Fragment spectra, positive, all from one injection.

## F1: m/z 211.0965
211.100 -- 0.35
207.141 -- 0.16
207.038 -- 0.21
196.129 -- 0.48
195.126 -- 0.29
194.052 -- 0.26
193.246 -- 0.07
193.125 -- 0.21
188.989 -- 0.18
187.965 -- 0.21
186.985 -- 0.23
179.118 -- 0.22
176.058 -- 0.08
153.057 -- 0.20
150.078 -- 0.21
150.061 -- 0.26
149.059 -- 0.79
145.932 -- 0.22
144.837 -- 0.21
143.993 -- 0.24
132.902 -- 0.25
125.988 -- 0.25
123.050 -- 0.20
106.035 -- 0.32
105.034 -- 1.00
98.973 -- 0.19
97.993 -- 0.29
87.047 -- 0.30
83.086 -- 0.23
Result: Best ion formula, uncertain: C11H15O4+. Some main peaks are unassigned, so the spectrum may be mixed. Elutes at 0.8 min.

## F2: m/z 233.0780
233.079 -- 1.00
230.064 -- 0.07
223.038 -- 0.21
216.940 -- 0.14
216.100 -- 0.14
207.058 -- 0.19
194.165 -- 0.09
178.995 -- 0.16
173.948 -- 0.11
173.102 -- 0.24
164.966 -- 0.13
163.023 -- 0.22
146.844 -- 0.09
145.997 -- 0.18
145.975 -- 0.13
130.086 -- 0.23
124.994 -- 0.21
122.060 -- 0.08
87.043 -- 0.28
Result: Best ion formula, uncertain: C11H14NaO4+. Another ion of the same compound would help confirm this. Some main peaks are unassigned, so the spectrum may be mixed. Elutes at 0.8 min.

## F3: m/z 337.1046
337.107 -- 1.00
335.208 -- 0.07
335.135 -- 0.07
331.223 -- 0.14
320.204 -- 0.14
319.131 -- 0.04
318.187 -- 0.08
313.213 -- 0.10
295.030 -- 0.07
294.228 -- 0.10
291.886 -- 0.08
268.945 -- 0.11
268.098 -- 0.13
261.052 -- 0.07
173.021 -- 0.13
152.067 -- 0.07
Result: Best ion formula, uncertain: C18H18NaO5+. Another ion of the same compound would help confirm this. Elutes at 0.9 min.

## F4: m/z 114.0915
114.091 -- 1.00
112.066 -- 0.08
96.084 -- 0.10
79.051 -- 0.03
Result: Ion formula C6H12NO+; adduct and structure open. Elutes at 0.9 min.

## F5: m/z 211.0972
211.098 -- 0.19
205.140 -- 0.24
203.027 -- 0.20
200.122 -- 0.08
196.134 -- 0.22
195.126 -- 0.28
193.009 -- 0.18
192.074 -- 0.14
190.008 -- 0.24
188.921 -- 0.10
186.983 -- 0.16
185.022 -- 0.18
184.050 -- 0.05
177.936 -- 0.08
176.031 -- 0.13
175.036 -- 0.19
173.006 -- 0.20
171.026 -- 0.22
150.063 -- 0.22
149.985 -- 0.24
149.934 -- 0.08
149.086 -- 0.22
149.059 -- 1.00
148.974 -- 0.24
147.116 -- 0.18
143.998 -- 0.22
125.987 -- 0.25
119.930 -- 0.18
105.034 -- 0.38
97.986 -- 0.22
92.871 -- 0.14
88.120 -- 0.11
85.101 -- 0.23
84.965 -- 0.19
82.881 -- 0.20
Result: Best ion formula, uncertain: C11H15O4+. Some main peaks are unassigned, so the spectrum may be mixed. Elutes at 0.9 min.

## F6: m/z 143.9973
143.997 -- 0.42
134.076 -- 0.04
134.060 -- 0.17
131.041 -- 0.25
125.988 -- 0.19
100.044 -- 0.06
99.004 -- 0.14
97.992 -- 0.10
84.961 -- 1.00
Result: Candidate ion formulas, none certain: C3H8Cl2NO+ (40% of fragment height). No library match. Elutes at 0.9 min.

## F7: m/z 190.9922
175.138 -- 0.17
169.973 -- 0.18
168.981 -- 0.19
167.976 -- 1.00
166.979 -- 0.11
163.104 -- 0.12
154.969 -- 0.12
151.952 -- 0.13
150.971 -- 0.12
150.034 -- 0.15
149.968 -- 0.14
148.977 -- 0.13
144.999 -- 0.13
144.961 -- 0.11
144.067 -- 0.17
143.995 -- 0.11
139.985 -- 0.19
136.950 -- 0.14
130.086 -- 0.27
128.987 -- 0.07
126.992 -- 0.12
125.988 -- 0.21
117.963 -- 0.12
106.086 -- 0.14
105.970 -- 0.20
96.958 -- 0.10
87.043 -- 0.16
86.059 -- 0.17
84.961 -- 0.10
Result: No confident formula. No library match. Elutes at 1.0 min.

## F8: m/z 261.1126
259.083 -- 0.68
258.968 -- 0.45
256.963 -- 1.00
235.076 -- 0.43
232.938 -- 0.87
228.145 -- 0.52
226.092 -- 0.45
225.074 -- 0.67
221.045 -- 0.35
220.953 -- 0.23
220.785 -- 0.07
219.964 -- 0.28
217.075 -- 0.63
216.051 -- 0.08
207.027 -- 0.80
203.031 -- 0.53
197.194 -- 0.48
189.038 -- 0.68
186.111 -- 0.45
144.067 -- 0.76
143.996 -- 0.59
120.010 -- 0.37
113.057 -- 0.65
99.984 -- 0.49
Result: Best ion formula, uncertain: C13H18NaO4+. Another ion of the same compound would help confirm this. Some main peaks are unassigned, so the spectrum may be mixed. Elutes at 1.1 min.

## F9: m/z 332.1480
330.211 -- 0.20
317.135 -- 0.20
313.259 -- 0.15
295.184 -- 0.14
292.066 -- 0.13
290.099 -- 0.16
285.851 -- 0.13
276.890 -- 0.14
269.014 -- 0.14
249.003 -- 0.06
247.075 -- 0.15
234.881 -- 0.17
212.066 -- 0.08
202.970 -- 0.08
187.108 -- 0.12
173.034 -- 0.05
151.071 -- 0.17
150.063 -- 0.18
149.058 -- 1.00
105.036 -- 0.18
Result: Best ion formula, uncertain: C18H22NO5+. A better scan would help confirm this. Some main peaks are unassigned, so the spectrum may be mixed. Elutes at 1.1 min.

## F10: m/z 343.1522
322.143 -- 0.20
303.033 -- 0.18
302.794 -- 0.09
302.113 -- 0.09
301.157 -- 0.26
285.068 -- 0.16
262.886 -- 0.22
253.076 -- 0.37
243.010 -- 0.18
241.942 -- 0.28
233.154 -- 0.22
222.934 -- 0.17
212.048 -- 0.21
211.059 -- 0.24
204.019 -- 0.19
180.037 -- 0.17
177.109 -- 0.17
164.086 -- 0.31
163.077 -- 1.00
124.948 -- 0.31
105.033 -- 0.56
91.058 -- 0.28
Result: Best ion formula, uncertain: C20H23O5+. A better scan would help confirm this. Some main peaks are unassigned, so the spectrum may be mixed. Elutes at 1.1 min.

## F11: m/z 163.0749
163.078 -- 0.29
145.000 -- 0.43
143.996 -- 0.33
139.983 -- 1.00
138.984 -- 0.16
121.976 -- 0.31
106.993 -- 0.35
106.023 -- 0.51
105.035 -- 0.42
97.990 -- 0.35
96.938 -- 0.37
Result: Best ion formula, uncertain: C10H11O2+. A better scan would help confirm this. Some main peaks are unassigned, so the spectrum may be mixed. Elutes at 1.2 min.

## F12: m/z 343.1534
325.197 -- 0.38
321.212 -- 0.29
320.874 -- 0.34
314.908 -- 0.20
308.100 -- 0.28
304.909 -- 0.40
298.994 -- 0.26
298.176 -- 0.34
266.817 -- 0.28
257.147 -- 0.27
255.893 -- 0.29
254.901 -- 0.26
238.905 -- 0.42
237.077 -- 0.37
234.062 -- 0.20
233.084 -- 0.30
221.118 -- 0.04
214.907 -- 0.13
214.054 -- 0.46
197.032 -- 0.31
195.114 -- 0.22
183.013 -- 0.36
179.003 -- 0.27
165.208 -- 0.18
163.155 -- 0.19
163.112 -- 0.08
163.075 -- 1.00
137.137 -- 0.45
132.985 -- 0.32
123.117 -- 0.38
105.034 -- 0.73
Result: Best ion formula, uncertain: C20H23O5+. A better scan would help confirm this. Some main peaks are unassigned, so the spectrum may be mixed. Elutes at 1.2 min.

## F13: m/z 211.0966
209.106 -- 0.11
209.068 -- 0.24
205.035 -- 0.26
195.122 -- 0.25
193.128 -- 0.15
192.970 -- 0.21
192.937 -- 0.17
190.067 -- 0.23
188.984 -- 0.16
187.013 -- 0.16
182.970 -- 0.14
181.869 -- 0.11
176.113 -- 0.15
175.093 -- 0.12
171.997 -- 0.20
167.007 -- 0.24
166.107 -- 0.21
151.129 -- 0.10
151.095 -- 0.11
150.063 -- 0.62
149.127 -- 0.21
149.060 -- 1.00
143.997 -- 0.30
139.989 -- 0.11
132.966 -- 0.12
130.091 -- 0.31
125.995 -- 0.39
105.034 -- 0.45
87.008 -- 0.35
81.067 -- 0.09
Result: Best ion formula, uncertain: C11H15O4+. Some main peaks are unassigned, so the spectrum may be mixed. Elutes at 1.3 min.

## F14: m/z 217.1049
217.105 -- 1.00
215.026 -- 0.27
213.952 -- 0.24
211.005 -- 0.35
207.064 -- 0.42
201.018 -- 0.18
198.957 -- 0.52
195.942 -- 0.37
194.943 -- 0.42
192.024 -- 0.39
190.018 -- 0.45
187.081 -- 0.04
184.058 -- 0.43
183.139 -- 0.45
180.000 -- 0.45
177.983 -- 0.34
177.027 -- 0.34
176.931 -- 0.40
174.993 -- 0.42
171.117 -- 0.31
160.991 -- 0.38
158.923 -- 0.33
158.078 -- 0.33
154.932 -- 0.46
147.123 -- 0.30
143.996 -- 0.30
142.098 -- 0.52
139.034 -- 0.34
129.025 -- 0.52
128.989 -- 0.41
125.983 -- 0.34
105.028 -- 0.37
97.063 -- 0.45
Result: By mass alone: 171.117 C13H15+. No confident formula. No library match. Elutes at 1.3 min.

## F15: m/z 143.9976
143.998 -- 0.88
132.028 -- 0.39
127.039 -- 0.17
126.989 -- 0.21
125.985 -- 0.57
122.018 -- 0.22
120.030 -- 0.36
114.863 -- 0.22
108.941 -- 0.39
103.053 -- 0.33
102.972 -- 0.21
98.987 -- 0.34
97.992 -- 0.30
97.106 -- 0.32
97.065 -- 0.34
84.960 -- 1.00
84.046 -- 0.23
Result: Likely inorganic or metal-containing ion. A better scan would help confirm this. (p = 0.70). Elutes at 1.3 min.

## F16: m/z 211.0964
195.116 -- 0.10
193.103 -- 0.11
188.986 -- 0.08
185.983 -- 0.06
179.033 -- 0.04
177.101 -- 0.07
175.096 -- 0.04
170.990 -- 0.06
168.963 -- 0.10
163.142 -- 0.12
162.002 -- 0.08
159.062 -- 0.10
150.063 -- 0.07
149.061 -- 1.00 [C9H9O2+]
144.000 -- 0.06
138.898 -- 0.11
135.123 -- 0.09
135.081 -- 0.07 [C9H11O+]
133.083 -- 0.11
130.089 -- 0.04
125.984 -- 0.10
105.034 -- 0.35 [C7H5O+]
95.085 -- 0.09 [C7H11+]
Result: Tentatively 2-(2-Hydroxyethoxy)ethyl benzoate, O=C(OCCOCCO)c1ccccc1 (C11H14O4, [M+H]+). (p = 0.58). Elutes at 1.3 min.
Possible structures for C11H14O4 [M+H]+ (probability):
- 58% 2-(2-Hydroxyethoxy)ethyl benzoate, O=C(OCCOCCO)c1ccccc1
- 42% something else

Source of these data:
Species: Homo sapiens
Mass spectrometer: maXis (Bruker Daltonics maXis series)
Preparation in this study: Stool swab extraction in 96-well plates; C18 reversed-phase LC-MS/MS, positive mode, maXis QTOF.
This injection: material: human stool
Project: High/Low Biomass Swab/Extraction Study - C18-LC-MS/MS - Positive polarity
Tags: HighBiomass, LowBiomass
